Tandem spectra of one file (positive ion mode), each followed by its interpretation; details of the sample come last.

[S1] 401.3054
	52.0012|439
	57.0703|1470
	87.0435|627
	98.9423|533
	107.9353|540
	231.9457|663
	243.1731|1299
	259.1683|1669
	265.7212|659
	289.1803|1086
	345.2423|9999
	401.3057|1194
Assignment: C26H41O3+; most likely C26H40O3 as [M+H]+. No structure assigned. Estimated probability 0.84. It comes off at 6.8 min.
Peak assignments: 401.3057 C26H41O3+ precursor; 345.2423 C22H33O3+ (loss of C4H8); 289.1803 C18H25O3+; 259.1683 C17H23O2+; 87.0435 C4H7O2+; 57.0703 C4H9+

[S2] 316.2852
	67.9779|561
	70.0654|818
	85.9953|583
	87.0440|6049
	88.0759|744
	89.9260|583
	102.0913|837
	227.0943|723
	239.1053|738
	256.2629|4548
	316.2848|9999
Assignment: C18H38NO3+; most likely C18H37NO3 as [M+H]+. No structure assigned. Estimated probability 0.79. It comes off at 7.6 min.
Peak assignments: 316.2848 C18H38NO3+ precursor; 256.2629 C16H34NO+ (loss of C2H4O2); 102.0913 C5H12NO+; 88.0759 C4H10NO+; 87.0440 C4H7O2+; 70.0654 C4H8N+
Ranked candidates for C18H37NO3 [M+H]+: 2-[dodecyl(2-hydroxyethyl)amino]ethyl acetate, CCCCCCCCCCCCN(CCO)CCOC(C)=O (51%); other (49%)

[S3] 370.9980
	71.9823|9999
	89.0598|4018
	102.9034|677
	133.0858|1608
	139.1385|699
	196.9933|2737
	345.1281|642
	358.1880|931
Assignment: Formula: undetermined. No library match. It comes off at 10.2 min.

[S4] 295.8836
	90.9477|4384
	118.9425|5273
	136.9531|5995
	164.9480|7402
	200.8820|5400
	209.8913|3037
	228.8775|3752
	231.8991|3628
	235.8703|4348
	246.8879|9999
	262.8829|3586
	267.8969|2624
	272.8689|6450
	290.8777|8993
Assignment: Reads as inorganic or metal-containing ion. Estimated probability 0.80. It comes off at 10.3 min.

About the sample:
Instrument: Q Exactive
Sample: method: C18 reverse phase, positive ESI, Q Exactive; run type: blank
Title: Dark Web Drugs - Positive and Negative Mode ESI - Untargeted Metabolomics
